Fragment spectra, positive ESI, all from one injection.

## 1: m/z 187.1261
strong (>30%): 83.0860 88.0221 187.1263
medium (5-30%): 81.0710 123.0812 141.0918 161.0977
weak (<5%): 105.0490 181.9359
[M+H]+ of C9H18N2S; best candidate, uncertain: 3-cyclohexyl-1,1-dimethylthiourea, CN(C)C(=S)NC1CCCCC1. Eluted at 0.1 min.
Ranked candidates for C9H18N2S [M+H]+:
- 64% 3-cyclohexyl-1,1-dimethylthiourea, CN(C)C(=S)NC1CCCCC1
- 36% none of these
Annotated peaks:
- 187.1263: precursor
- 105.0490: C3H9N2S+ (C6H10 lost)
- 88.0221: C3H6NS+ (C6H13N lost)
- 83.0860: C6H11+ (C3H8N2S lost)
- 81.0710: C6H9+ (C3H10N2S lost)

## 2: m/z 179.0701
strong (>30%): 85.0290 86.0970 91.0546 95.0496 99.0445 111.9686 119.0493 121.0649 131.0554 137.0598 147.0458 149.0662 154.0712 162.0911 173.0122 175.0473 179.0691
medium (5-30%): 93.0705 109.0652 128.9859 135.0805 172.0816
Precursor loses C2H2O to 137.0598, C2H4O2 to 119.0493, C3H2O3 to 93.0705. Small ions: 121.0649 C8H9O+, 109.0652 C7H9O+, 99.0445 C5H7O2+, 95.0496 C6H7O+, 93.0705 C7H9+, 91.0546 C7H7+, 85.0290 C4H5O2+. Often a marker: 91.0546 (benzyl or tropylium); isomers are possible. Eluted at 0.5 min.

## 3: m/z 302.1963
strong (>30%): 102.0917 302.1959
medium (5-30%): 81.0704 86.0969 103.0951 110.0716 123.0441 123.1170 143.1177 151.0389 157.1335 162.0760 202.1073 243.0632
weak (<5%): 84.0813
Ion formula probably C15H28NO5+. Eluted at 0.6 min.
Ranked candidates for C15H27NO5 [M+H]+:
- 41% CC1(C)CC(O)CC(C)(C)N1CCOC(=O)CCC(=O)O
- 8% CC1(C)CC(OC(=O)CCC(=O)O)CC(C)(C)N1CCO
- 51% none of these
Annotated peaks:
- 302.1959: precursor
- 202.1073: C9H16NO4+ (C6H12O lost)
- 162.0760: C6H12NO4+ (C9H16O lost)
- 151.0389: C8H7O3+ (C7H21NO2 lost)
- 123.1170: C9H15+ (C6H13NO5 lost)
- 123.0441: C7H7O2+ (C8H21NO3 lost)
- 102.0917: C5H12NO+
- 86.0969: C5H12N+
- 84.0813: C5H10N+
- 81.0704: C6H9+

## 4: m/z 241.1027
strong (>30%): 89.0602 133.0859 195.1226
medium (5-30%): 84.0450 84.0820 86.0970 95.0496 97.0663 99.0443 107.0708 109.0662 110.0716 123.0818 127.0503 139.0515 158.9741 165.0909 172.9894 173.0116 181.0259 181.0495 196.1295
Small ions: 107.0708 C4H11O3+, 99.0443 C5H7O2+, 95.0496 C6H7O+, 89.0602 C4H9O2+, 86.0970 C5H12N+, 84.0450 C4H6NO+. Often a marker: 89.0602 (polyethylene glycol unit); isomers are possible. Eluted at 0.5 min.

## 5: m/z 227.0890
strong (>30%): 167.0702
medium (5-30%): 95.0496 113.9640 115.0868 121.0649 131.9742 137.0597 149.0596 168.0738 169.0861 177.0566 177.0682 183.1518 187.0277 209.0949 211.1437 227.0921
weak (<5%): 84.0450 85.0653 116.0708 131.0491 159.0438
Likely formula C11H14O5 ([M+H]+, ion C11H15O5+). Eluted at 0.5 min.
Annotated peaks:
- 227.0921: precursor
- 169.0861: C9H13O3+ (C2H2O2 lost)
- 167.0702: C9H11O3+ (C2H4O2 lost)
- 159.0438: C10H7O2+ (CH8O3 lost)
- 149.0596: C9H9O2+ (C2H6O3 lost)
- 137.0597: C8H9O2+ (C3H6O3 lost)
- 131.0491: C9H7O+ (C2H8O4 lost)
- 121.0649: C8H9O+ (C3H6O4 lost)
- 95.0496: C6H7O+ (C5H8O4 lost)
- 85.0653: C5H9O+ (C6H6O4 lost)

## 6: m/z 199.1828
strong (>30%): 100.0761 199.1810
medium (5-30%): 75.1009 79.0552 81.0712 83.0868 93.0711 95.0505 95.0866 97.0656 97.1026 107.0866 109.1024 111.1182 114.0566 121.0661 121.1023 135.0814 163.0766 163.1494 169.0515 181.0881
Small ions: 100.0761 C5H10NO+, 97.0656 C6H9O+. Eluted at 0.1 min.

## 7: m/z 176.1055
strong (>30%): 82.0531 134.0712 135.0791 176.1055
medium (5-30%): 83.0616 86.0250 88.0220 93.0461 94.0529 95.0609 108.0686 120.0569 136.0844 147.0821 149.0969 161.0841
Ion formula probably C9H15NNaO+. This ion alone may not settle the call. Eluted at 0.0 min.

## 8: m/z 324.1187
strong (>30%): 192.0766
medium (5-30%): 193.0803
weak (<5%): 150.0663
Tentative formulas, best first: C14H18N3O6+, score 0.81. Top candidate: [M+H]+ of C14H17N3O6. Assuming C14H18N3O6+: main product ions: 192.0766 C9H10N3O2+, 150.0663 C7H8N3O+. Precursor loses C5H8O4 to 192.0766. Eluted at 0.6 min.

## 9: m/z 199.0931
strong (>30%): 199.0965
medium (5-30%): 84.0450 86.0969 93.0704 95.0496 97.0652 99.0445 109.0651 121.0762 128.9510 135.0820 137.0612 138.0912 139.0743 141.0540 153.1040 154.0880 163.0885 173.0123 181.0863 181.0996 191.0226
Unknown. Eluted at 0.5 min.

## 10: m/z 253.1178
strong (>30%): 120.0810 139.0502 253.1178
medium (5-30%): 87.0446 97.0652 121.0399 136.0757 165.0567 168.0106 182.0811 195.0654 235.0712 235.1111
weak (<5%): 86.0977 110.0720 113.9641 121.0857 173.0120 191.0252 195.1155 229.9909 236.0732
Likely formula C12H16N2O4 ([M+H]+, ion C12H17N2O4+). This scan alone may not settle the call. Eluted at 0.6 min.
Annotated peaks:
- 253.1178: precursor
- 195.0654: C10H11O4+ (C2H6N2 lost)
- 182.0811: C9H12NO3+ (C3H5NO lost)
- 165.0567: C12H7N+•
- 139.0502: C6H7N2O2+ (C6H10O2 lost)
- 136.0757: C8H10NO+ (C4H7NO3 lost)
- 121.0399: C6H5N2O+ (C6H12O3 lost)
- 120.0810: C8H10N+ (C4H7NO4 lost)
- 97.0652: C6H9O+ (C6H8N2O3 lost)
- 87.0446: C4H7O2+ (C8H10N2O2 lost)

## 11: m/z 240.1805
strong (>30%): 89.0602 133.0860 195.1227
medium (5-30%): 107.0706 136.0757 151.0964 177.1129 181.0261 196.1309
[M+NH4]+ of C10H22O5, probably 3,6,9,12-Tetraoxatetradecan-1-ol, CCOCCOCCOCCOCCO. Likely class: Organooxygen compounds. Eluted at 0.5 min.
Ranked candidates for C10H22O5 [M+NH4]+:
- 71% 3,6,9,12-Tetraoxatetradecan-1-ol, CCOCCOCCOCCOCCO
- 29% none of these
Annotated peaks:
- 195.1227: C8H19O5+ (C2H7N lost)
- 177.1129: C8H17O4+ (C2H9NO lost)
- 151.0964: C6H15O4+ (piece *OCCOCCOCCO)
- 107.0706: C4H11O3+ (piece *OCCOCCO)
- 89.0602: C4H9O2+ (C6H17NO3 lost)

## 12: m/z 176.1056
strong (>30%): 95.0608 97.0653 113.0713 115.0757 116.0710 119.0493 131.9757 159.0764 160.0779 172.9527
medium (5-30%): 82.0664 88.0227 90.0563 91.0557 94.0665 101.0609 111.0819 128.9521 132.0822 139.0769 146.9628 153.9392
Small ions: 115.0757 C6H11O2+, 97.0653 C6H9O+. Eluted at 0.5 min.

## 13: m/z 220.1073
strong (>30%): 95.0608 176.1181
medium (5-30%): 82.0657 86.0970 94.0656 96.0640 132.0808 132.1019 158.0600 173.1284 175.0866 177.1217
Likely formula C11H13N3O2 ([M+H]+, ion C11H14N3O2+). Eluted at 0.6 min.
Annotated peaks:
- 176.1181: C10H14N3+ (CO2 lost)
- 175.0866: C10H11N2O+ (CH3NO lost)
- 158.0600: C10H8NO+ (CH6N2O lost)
- 132.0808: C9H10N+ (C2H4N2O2 lost)
- 95.0608: C5H7N2+ (C6H7NO2 lost)
- 94.0656: C6H8N+ (C5H6N2O2 lost)
- 82.0657: C5H8N+ (C6H6N2O2 lost)

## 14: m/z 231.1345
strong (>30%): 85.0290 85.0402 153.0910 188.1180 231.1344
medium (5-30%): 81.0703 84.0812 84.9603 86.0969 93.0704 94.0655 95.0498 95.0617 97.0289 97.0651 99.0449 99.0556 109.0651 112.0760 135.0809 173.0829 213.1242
Ion formula probably C10H19N2O4+. Eluted at 0.5 min.
Annotated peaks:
- 231.1344: precursor
- 213.1242: C10H17N2O3+ (H2O lost)
- 153.0910: C9H13O2+ (CH6N2O2 lost)
- 112.0760: C6H10NO+ (C4H9NO3 lost)
- 109.0651: C7H9O+ (C3H10N2O3 lost)
- 99.0556: C4H7N2O+ (C6H12O3 lost)
- 99.0449: C5H7O2+ (C5H12N2O2 lost)
- 97.0651: C6H9O+ (C4H10N2O3 lost)
- 97.0289: C5H5O2+ (C5H14N2O2 lost)
- 95.0498: C6H7O+ (C4H12N2O3 lost)
- 94.0655: C6H8N+ (C4H11NO4 lost)
- 93.0704: C7H9+ (C3H10N2O4 lost)
- 86.0969: C5H12N+ (C5H7NO4 lost)
- 85.0402: C3H5N2O+ (C7H14O3 lost)
- 85.0290: C4H5O2+ (C6H14N2O2 lost)
- 84.0812: C5H10N+ (C5H9NO4 lost)
- 81.0703: C6H9+ (C4H10N2O4 lost)

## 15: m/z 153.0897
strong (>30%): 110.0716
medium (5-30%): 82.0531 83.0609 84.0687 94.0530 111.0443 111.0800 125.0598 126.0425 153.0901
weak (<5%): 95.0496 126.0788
Likely formula C9H12O2 ([M+H]+, ion C9H13O2+). Eluted at 0.1 min.

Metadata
Organism or sample type: Homo sapiens
Instrument: Q Exactive
Preparation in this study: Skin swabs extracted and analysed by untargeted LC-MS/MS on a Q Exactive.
Material: skin swab
Project: MS Person Group 2
